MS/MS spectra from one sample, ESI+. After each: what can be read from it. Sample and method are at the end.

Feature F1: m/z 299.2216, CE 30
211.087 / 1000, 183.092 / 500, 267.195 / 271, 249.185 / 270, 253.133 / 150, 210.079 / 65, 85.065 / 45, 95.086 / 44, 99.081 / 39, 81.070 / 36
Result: Tentative composition C17H31O4+. Some main peaks are unassigned, so the spectrum may be mixed. The spectrum may be mixed. tR 2.4 min.

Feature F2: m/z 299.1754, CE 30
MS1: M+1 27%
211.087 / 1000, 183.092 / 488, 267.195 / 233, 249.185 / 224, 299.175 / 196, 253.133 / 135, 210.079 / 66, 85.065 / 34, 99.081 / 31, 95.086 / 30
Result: Precursor loses C2H6O to 253.133. Tentative composition C18H23N2O2+. tR 2.5 min.

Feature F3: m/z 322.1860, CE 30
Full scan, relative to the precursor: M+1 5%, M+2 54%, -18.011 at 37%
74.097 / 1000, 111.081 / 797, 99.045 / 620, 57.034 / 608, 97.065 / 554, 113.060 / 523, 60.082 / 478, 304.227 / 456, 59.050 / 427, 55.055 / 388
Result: By mass alone: 111.081 C7H11O+, 99.045 C5H7O2+, 74.097 C4H12N+. Tentative formulas, best first: C14H28NO7+ (score 0.71, explains 80%). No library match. tR 2.5 min.

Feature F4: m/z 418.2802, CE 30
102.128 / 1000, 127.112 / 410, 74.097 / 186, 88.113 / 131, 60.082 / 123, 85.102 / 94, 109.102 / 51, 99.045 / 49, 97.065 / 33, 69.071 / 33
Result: Tentative composition C21H40NO7+. The call may need more than this one scan. The spectrum may be mixed. tR 2.5 min.

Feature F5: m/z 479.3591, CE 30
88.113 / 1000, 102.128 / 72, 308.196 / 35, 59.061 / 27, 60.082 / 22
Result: By mass alone: 102.128 C6H16N+, 88.113 C5H14N+. Tentative formulas, best first: C26H47N4O4+ (score 0.46, explains 88%). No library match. tR 2.5 min.

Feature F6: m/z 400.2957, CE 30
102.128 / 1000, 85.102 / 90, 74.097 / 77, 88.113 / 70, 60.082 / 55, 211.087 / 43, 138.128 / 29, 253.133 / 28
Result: By mass alone: 102.128 C6H16N+, 85.102 C6H13+, 74.097 C4H12N+. Tentative formulas, best first: C24H38N3O2+ (score 0.79, explains 88%). The first would be C24H37N3O2 as [M+H]+. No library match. The spectrum may be mixed. tR 2.5 min.

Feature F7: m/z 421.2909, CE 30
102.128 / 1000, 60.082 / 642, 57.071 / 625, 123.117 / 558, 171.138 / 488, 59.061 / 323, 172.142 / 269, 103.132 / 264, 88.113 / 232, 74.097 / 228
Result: By mass alone: 171.138 C10H19O2+, 123.117 C9H15+, 102.128 C6H16N+. Formula: undetermined. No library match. tR 2.6 min.

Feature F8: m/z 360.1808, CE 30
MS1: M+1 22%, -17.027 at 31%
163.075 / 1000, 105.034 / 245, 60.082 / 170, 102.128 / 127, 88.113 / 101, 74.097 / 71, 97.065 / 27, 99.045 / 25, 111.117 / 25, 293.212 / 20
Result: [M+NH4]+ of C20H22O5; best candidate, uncertain: Di(propylene glycol) dibenzoate, CC(COCC(C)OC(=O)c1ccccc1)OC(=O)c1ccccc1. Class: Benzene and substituted derivatives. tR 2.6 min.
Possible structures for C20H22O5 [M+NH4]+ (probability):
- Di(propylene glycol) dibenzoate, CC(COCC(C)OC(=O)c1ccccc1)OC(=O)c1ccccc1 0.59
- 2-(2-benzoyloxypropoxy)propyl benzoate, CC(COC(=O)c1ccccc1)OCC(C)OC(=O)c1ccccc1 0.14
- 2-(1-benzoyloxypropan-2-yloxy)propyl benzoate, CC(COC(=O)c1ccccc1)OC(C)COC(=O)c1ccccc1 0.06
- 3-(3-benzoyloxypropoxy)propyl benzoate, O=C(OCCCOCCCOC(=O)c1ccccc1)c1ccccc1 0.04
- none of these 0.17

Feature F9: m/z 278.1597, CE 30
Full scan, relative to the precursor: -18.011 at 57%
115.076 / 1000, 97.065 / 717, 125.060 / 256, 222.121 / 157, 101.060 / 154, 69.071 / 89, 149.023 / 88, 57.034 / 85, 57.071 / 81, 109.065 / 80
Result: C12H24NO6+; most likely C12H20O6 as [M+NH4]+. No structure assigned. tR 2.6 min.

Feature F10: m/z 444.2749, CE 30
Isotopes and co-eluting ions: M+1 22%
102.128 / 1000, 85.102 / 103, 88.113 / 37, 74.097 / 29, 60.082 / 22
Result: By mass alone: 102.128 C6H16N+, 85.102 C6H13+. Tentative formulas, best first: C26H38NO5+ (score 0.89, explains 94%). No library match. tR 2.6 min.

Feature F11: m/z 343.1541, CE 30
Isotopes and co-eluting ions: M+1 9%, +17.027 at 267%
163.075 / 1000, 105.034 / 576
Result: C20H23O5+; most likely C20H22O5 as [M+H]+. No structure assigned. Class: Benzene and substituted derivatives. tR 2.6 min.
Possible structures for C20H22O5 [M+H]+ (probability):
- Di(propylene glycol) dibenzoate, CC(COCC(C)OC(=O)c1ccccc1)OC(=O)c1ccccc1 0.30
- 2-(2-benzoyloxypropoxy)propyl benzoate, CC(COC(=O)c1ccccc1)OCC(C)OC(=O)c1ccccc1 0.16
- 3-(3-benzoyloxypropoxy)propyl benzoate, O=C(OCCCOCCCOC(=O)c1ccccc1)c1ccccc1 0.12
- 2-(1-benzoyloxypropan-2-yloxy)propyl benzoate, CC(COC(=O)c1ccccc1)OC(C)COC(=O)c1ccccc1 0.08
- none of these 0.34

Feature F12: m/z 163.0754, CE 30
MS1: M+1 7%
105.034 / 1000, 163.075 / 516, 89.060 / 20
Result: C10H11O2+; most likely C10H10O2 as [M+H]+. No structure assigned. tR 2.7 min.
Possible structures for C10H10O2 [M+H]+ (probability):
- Allyl benzoate, C=CCOC(=O)c1ccccc1 0.33
- 1-hexa-1,3,5-triynoxybutan-2-ol, C#CC#CC#COCC(O)CC 0.09
- Benzoylacetone, CC(=O)CC(=O)c1ccccc1 0.07
- none of these 0.51

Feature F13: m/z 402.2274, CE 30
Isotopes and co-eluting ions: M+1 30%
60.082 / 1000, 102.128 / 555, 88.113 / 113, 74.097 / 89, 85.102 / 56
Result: By mass alone: 102.128 C6H16N+, 88.113 C5H14N+, 74.097 C4H12N+. Formula: undetermined. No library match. tR 2.7 min.

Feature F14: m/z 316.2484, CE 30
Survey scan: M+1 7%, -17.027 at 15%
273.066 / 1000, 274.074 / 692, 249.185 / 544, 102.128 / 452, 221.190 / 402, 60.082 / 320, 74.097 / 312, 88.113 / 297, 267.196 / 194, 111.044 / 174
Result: Tentative composition C17H34NO4+. tR 2.7 min.

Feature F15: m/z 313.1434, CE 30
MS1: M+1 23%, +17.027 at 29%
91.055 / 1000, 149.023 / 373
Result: Likely Benzyl butyl phthalate, CCCCOC(=O)c1ccccc1C(=O)OCc1ccccc1 or a close isomer (C19H20O4, [M+H]+). Class: Benzene and substituted derivatives. tR 2.7 min.
Possible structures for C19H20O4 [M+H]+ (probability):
- Benzyl butyl phthalate, CCCCOC(=O)c1ccccc1C(=O)OCc1ccccc1 0.81
- none of these 0.19

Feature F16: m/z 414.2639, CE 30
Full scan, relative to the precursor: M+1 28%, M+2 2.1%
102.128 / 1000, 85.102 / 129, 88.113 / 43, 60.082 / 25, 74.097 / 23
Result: By mass alone: 102.128 C6H16N+, 85.102 C6H13+. Tentative formulas, best first: C25H36NO4+ (score 0.87, explains 87%). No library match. tR 2.7 min.

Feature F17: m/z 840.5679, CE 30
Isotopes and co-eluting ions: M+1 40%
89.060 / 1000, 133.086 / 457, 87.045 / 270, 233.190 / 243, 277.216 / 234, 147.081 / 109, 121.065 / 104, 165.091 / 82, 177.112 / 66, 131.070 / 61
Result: C42H82NO15+; most likely C42H78O15 as [M+NH4]+. No structure assigned. tR 2.7 min.
Possible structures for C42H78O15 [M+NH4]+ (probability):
- Triton X-100.14, CC(C)(C)CC(C)(C)c1ccc(OCCOCCOCCOCCOCCOCCOCCOCCOCCOCCOCCOCCOCCOCCO)cc1 0.30
- CCCCCCCCc1ccc(OCCOCCOCCOCCOCCOCCOCCOCCOCCOCCOCCOCCOCCOCCO)cc1 0.15
- none of these 0.55

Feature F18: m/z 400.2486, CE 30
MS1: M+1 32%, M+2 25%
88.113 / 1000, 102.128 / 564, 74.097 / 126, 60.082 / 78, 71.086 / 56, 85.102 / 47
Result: By mass alone: 102.128 C6H16N+, 88.113 C5H14N+, 74.097 C4H12N+. Tentative formulas, best first: C24H34NO4+ (score 0.86, explains 87%). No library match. tR 2.7 min.

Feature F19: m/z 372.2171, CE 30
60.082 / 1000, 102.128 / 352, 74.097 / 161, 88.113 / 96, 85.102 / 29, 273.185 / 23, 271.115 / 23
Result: Tentative composition C22H30NO4+. The spectrum may be mixed. tR 2.7 min.

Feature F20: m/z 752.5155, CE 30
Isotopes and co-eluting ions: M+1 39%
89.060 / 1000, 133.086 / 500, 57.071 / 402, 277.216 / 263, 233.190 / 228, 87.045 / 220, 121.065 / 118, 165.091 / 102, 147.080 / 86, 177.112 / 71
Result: Likely CC(C)(C)CC(C)(C)c1ccc(OCCOCCOCCOCCOCCOCCOCCOCCOCCOCCOCCOCCO)cc1 (C38H70O13, [M+NH4]+). Class: Benzene and substituted derivatives. tR 2.8 min.
Possible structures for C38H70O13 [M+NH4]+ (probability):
- CC(C)(C)CC(C)(C)c1ccc(OCCOCCOCCOCCOCCOCCOCCOCCOCCOCCOCCOCCO)cc1 0.75
- CCCCCCCCc1ccc(OCCOCCOCCOCCOCCOCCOCCOCCOCCOCCOCCOCCO)cc1 0.04
- none of these 0.21

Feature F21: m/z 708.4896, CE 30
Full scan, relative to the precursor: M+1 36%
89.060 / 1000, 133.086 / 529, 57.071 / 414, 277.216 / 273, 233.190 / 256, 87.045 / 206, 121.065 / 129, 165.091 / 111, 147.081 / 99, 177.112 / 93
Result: Likely Octoxynol-11, CC(C)(C)CC(C)(C)c1ccc(OCCOCCOCCOCCOCCOCCOCCOCCOCCOCCOCCO)cc1 (C36H66O12, [M+NH4]+). Class: Benzene and substituted derivatives. tR 2.8 min.
Possible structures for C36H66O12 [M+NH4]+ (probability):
- Octoxynol-11, CC(C)(C)CC(C)(C)c1ccc(OCCOCCOCCOCCOCCOCCOCCOCCOCCOCCOCCO)cc1 0.76
- CCCCCCCCc1ccc(OCCOCCOCCOCCOCCOCCOCCOCCOCCOCCOCCO)cc1 0.03
- none of these 0.21

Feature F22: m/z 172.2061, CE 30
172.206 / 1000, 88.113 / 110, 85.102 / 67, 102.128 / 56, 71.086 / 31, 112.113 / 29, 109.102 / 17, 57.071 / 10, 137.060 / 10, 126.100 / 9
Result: Tentative composition C11H26N+. The call may need more than this one scan. tR 2.8 min.
Possible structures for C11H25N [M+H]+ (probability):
- 3-methyl-N-pentan-2-ylpentan-2-amine, CCCC(C)NC(C)C(C)CC 0.23
- none of these 0.77

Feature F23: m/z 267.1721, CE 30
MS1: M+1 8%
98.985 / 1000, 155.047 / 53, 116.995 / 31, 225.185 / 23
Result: Likely Tributyl phosphate, CCCCOP(=O)(OCCCC)OCCCC (C12H27O4P, [M+H]+). Class: Organic phosphoric acids and derivatives. tR 2.8 min.
Possible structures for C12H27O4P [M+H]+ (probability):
- Tributyl phosphate, CCCCOP(=O)(OCCCC)OCCCC 0.90
- none of these 0.10

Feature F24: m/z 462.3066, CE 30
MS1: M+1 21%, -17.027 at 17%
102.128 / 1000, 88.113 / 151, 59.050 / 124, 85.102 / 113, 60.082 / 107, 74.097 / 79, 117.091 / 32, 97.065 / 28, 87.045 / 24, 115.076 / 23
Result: By mass alone: 102.128 C6H16N+, 88.113 C5H14N+, 85.102 C6H13+. Tentative formulas, best first: C23H44NO8+ (score 0.82, explains 76%). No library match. tR 2.8 min.

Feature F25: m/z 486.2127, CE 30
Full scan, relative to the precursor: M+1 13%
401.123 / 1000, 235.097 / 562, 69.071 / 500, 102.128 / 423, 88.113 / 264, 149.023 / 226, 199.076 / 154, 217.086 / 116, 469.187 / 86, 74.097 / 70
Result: By mass alone: 102.128 C6H16N+, 88.113 C5H14N+, 69.071 C5H9+. Tentative formulas, best first: C26H32NO8+ (score 0.87, explains 95%). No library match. tR 2.8 min.

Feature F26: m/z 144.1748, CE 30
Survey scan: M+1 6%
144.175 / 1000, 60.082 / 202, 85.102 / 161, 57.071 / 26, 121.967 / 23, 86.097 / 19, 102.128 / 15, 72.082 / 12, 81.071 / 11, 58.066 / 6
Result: Precursor loses C3H9N to 85.102. Tentative composition C9H22N+. The call may need more than this one scan. tR 2.9 min.

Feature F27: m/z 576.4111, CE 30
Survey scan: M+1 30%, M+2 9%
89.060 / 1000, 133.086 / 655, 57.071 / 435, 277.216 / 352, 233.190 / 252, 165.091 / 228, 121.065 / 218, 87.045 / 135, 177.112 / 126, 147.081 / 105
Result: [M+NH4]+ of C30H54O9; best candidate, uncertain: Anapoe-X-114, CC(C)(C)CC(C)(C)c1ccc(OCCOCCOCCOCCOCCOCCOCCOCCO)cc1. tR 2.9 min.
Possible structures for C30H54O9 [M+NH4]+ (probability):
- Anapoe-X-114, CC(C)(C)CC(C)(C)c1ccc(OCCOCCOCCOCCOCCOCCOCCOCCO)cc1 0.53
- CCCCCCCCc1ccc(OCCOCCOCCOCCOCCOCCOCCOCCO)cc1 0.11
- none of these 0.36

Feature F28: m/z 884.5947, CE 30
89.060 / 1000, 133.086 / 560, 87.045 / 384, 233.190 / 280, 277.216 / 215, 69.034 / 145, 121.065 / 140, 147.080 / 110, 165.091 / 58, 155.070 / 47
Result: [M+NH4]+ of C44H82O16; best candidate, uncertain: CC(C)(C)CC(C)(C)c1ccc(OCCOCCOCCOCCOCCOCCOCCOCCOCCOCCOCCOCCOCCOCCOCCO)cc1. tR 2.9 min.
Possible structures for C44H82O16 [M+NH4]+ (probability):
- CC(C)(C)CC(C)(C)c1ccc(OCCOCCOCCOCCOCCOCCOCCOCCOCCOCCOCCOCCOCCOCCOCCO)cc1 0.54
- none of these 0.46

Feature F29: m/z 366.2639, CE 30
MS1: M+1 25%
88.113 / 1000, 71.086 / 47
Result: Tentative composition C21H36NO4+. tR 2.9 min.

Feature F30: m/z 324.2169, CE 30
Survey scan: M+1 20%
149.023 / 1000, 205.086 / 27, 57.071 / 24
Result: [M+NH4]+ of C18H26O4; a weak lead is 2-O-(3-methylbutyl) 1-O-pentyl benzene-1,2-dicarboxylate, CCCCCOC(=O)c1ccccc1C(=O)OCCC(C)C or something close to it. Class: Benzene and substituted derivatives. tR 2.9 min.

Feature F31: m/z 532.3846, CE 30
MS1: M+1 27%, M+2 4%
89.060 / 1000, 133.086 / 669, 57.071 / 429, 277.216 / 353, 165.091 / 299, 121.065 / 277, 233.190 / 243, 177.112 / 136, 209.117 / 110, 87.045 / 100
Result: Likely CC(C)(C)CC(C)(C)c1ccc(OCCOCCOCCOCCOCCOCCOCCO)cc1 (C28H50O8, [M+NH4]+). Class: Benzene and substituted derivatives. tR 2.9 min.
Possible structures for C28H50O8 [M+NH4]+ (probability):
- CC(C)(C)CC(C)(C)c1ccc(OCCOCCOCCOCCOCCOCCOCCO)cc1 0.78
- none of these 0.22

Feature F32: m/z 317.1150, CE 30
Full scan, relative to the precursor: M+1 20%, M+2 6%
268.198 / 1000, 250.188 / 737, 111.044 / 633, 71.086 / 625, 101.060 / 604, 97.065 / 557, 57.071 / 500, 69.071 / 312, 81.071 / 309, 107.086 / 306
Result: Composition C16H22KO4+; not identified further. Class: Benzene and substituted derivatives. This ion alone may not settle the call. tR 3.0 min.

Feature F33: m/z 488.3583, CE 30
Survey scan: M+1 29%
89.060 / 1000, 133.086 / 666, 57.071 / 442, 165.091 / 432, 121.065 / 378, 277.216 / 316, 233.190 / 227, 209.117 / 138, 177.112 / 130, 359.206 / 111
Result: Likely CC(C)(C)CC(C)(C)c1ccc(OCCOCCOCCOCCOCCOCCO)cc1 (C26H46O7, [M+NH4]+). Class: Benzene and substituted derivatives. tR 3.0 min.
Possible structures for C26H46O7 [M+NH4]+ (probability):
- CC(C)(C)CC(C)(C)c1ccc(OCCOCCOCCOCCOCCOCCO)cc1 0.77
- none of these 0.23

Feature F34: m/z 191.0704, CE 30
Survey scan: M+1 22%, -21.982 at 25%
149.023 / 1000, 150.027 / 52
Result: Precursor loses C3H6 to 149.023. Tentative composition C11H11O3+. tR 3.0 min.
Possible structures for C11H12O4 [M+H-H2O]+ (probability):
- 2-propoxycarbonylbenzoic acid, CCCOC(=O)c1ccccc1C(=O)O 0.26
- none of these 0.74

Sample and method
Organism: Homo sapiens
Mass spectrometer: Thermo Q Exactive Orbitrap
Sample metadata: material: pancreatic cancer cells; strain: MiaPaCa-2; extract: methanol/MTBE/water lipid extraction (upper MTBE phase); chromatography: Reversed phase; Cadenza CD-C18 HPLC column (3.0 μm) 2.0 mm i.d. x 150 mm length (Imtakt, CD025)
Dataset: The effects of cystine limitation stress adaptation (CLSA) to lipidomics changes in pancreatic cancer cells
